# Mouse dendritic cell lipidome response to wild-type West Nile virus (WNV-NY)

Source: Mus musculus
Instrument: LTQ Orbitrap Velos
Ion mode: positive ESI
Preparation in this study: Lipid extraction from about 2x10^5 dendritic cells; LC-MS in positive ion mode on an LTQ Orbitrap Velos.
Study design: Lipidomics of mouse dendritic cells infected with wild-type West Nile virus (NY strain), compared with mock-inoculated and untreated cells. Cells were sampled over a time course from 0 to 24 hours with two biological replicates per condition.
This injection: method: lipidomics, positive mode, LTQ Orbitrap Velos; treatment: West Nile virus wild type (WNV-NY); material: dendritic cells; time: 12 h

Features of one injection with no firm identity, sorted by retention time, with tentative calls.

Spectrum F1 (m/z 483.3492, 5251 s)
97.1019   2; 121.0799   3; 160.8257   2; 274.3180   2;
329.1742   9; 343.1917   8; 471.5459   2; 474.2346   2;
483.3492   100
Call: Fragments with one fitting formula: 97.1019 C7H13+. Formula candidates: C24H52O7P+ (score 0.09, explains 60%).

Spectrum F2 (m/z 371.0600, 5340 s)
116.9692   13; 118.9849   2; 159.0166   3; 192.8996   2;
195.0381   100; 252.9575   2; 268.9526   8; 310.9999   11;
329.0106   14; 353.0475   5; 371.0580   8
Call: Formula candidates: C10H15N2O13+ (score 0.22, explains 86%).

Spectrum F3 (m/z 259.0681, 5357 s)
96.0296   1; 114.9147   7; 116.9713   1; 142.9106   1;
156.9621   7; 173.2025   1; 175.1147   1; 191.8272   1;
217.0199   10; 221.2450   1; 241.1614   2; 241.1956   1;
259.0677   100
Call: Losses from the precursor: C3H6 to 217.0199.

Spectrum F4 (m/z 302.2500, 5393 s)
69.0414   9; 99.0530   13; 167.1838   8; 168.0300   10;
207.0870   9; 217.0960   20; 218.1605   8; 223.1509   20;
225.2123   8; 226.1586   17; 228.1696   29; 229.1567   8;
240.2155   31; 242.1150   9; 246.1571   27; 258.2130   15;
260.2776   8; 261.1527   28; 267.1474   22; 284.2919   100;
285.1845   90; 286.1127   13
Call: Ion formula probably C18H33NNaO+. This ion alone may not settle the call. Much of the strong signal is not assigned to this ion.

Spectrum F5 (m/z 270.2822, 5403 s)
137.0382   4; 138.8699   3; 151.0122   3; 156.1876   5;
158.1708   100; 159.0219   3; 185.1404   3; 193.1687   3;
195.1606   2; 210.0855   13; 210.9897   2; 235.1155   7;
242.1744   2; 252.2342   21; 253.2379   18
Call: Ion formula probably C17H36NO+. A better scan would help confirm this. Much of the strong signal is not assigned to this ion.
